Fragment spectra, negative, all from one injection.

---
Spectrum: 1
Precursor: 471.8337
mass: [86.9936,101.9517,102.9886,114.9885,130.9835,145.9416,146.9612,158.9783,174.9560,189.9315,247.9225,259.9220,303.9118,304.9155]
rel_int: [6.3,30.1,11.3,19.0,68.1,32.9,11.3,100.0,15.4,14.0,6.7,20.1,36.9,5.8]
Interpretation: Likely inorganic or metal-containing ion. (p = 0.65).

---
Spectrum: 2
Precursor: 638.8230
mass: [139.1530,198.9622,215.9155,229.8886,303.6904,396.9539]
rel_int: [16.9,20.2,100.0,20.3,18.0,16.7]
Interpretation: Likely inorganic or metal-containing ion. (p = 0.65).

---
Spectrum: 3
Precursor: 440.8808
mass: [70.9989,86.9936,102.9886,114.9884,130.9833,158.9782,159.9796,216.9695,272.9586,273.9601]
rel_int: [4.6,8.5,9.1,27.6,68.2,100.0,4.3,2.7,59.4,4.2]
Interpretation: Likely inorganic or metal-containing ion. (p = 0.80).

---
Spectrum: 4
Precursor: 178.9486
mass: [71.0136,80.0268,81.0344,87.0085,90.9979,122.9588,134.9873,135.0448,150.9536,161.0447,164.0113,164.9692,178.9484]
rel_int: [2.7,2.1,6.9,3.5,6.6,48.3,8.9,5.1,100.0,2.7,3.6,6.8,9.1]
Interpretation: Neutral losses: CO to 150.9536. Formula: undetermined. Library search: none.

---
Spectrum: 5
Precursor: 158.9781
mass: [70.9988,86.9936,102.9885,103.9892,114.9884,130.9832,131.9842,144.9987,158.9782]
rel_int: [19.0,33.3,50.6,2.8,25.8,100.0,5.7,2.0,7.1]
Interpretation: Neutral losses: CO to 130.9832, CO2 to 114.9884. Formula: undetermined. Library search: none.

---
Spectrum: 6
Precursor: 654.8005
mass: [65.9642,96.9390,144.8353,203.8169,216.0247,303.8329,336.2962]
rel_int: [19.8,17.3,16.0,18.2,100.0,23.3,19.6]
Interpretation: Likely inorganic or metal-containing ion. (p = 0.65).

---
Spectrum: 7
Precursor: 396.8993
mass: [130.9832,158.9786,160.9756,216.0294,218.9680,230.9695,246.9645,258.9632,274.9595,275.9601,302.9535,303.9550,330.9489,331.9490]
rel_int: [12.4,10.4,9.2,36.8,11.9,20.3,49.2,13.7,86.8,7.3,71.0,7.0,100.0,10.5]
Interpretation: Likely inorganic or metal-containing ion. (p = 0.65).

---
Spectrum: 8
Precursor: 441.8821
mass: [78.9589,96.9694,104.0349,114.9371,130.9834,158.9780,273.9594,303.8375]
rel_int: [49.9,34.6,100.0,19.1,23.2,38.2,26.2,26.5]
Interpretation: Likely inorganic or metal-containing ion. (p = 0.65).

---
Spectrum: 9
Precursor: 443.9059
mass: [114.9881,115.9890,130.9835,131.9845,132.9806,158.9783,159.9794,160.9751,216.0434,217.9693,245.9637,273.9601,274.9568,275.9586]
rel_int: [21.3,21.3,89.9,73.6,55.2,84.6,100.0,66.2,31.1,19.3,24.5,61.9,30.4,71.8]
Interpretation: Likely inorganic or metal-containing ion. (p = 0.65).

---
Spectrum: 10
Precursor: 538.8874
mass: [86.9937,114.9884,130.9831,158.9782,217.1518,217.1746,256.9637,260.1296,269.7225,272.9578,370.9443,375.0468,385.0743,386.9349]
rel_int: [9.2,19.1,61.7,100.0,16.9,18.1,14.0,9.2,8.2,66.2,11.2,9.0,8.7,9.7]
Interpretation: Likely inorganic or metal-containing ion. (p = 0.80).

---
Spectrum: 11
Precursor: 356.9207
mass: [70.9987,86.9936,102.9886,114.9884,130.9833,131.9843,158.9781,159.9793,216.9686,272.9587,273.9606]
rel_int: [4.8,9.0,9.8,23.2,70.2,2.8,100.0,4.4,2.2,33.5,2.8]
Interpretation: Likely inorganic or metal-containing ion. (p = 0.80).

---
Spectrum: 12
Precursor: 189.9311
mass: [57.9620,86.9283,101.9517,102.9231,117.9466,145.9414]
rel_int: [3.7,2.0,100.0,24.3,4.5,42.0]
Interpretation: Likely inorganic or metal-containing ion. (p = 0.80).

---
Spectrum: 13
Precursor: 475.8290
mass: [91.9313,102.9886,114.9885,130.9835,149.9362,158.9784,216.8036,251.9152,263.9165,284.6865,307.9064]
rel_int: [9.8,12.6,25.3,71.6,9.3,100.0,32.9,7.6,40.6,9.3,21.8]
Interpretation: Likely inorganic or metal-containing ion. (p = 0.65).

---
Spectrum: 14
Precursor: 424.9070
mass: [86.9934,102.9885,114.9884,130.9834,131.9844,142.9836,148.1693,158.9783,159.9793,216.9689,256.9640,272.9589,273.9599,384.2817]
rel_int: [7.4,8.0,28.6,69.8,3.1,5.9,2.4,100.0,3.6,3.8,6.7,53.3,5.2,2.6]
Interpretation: Likely inorganic or metal-containing ion. (p = 0.80).

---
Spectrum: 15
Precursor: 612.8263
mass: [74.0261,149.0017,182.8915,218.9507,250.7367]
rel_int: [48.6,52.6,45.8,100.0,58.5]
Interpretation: Ion formula probably C14H8BrCl2O18-. Some main peaks are unassigned, so the spectrum may be mixed.

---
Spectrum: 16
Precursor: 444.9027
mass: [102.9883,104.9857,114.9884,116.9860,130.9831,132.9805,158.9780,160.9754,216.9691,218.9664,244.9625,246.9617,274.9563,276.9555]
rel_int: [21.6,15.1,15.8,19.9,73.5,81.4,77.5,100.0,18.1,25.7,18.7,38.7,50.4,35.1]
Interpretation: Likely inorganic or metal-containing ion. (p = 0.65).

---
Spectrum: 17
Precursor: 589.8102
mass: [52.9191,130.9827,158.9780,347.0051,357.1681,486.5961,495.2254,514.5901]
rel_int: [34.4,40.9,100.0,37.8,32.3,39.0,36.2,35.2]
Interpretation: Likely inorganic or metal-containing ion. (p = 0.65).

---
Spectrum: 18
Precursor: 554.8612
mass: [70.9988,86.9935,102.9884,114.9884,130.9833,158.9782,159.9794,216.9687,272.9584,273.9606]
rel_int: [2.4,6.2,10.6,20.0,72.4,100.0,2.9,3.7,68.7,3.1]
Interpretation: Likely inorganic or metal-containing ion. (p = 0.80).

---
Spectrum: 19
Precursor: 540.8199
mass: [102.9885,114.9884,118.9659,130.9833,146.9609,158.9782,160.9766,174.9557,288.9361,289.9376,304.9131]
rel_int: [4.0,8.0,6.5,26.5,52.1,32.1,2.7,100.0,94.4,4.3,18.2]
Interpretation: Likely inorganic or metal-containing ion. (p = 0.65).

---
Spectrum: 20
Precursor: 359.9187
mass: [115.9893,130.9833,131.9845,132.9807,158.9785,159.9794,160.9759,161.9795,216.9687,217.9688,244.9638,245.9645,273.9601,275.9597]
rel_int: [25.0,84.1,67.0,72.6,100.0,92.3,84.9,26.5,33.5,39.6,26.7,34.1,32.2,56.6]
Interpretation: Likely inorganic or metal-containing ion. (p = 0.65).

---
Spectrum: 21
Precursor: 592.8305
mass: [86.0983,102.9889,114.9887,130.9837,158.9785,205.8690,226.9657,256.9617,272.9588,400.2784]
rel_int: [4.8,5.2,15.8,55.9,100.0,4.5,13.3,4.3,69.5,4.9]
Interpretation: Likely inorganic or metal-containing ion. (p = 0.80).

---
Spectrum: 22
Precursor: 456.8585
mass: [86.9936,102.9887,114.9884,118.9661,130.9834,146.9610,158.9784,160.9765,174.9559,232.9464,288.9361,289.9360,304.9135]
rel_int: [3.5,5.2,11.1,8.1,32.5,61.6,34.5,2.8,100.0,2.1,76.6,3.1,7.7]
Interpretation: Likely inorganic or metal-containing ion. (p = 0.80).

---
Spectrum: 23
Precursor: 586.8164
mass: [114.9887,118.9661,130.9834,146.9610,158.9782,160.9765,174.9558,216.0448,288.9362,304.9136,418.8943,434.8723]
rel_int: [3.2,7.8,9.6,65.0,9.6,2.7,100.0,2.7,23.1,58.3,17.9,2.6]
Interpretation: Likely inorganic or metal-containing ion. (p = 0.80).

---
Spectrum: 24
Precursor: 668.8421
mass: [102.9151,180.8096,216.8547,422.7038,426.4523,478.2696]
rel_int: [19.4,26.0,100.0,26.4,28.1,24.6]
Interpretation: Likely inorganic or metal-containing ion. (p = 0.65).

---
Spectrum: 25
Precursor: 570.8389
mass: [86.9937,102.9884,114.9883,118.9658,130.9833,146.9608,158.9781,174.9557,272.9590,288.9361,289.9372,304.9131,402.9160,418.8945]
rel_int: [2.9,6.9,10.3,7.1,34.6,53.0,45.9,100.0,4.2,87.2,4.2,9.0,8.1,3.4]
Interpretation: Likely inorganic or metal-containing ion. (p = 0.65).

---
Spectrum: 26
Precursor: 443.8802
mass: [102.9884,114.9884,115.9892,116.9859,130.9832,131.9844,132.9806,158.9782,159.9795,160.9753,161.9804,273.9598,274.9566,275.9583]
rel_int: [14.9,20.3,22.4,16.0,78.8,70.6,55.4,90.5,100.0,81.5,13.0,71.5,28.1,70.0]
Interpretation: Likely inorganic or metal-containing ion. (p = 0.65).

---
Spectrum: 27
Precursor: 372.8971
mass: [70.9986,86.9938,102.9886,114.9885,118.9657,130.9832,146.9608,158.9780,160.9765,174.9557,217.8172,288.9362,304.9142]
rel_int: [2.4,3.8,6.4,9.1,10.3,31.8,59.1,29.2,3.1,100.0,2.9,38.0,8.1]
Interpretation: Likely inorganic or metal-containing ion. (p = 0.80).

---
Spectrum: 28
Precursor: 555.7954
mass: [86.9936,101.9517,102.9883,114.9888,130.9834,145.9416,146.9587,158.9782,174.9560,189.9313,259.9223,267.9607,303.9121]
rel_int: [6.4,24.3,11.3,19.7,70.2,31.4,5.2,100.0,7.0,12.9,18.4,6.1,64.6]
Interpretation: Likely inorganic or metal-containing ion. (p = 0.65).

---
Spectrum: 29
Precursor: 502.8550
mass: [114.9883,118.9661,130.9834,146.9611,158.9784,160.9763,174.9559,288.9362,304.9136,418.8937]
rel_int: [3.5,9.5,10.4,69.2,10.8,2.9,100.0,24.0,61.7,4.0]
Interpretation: Likely inorganic or metal-containing ion. (p = 0.80).
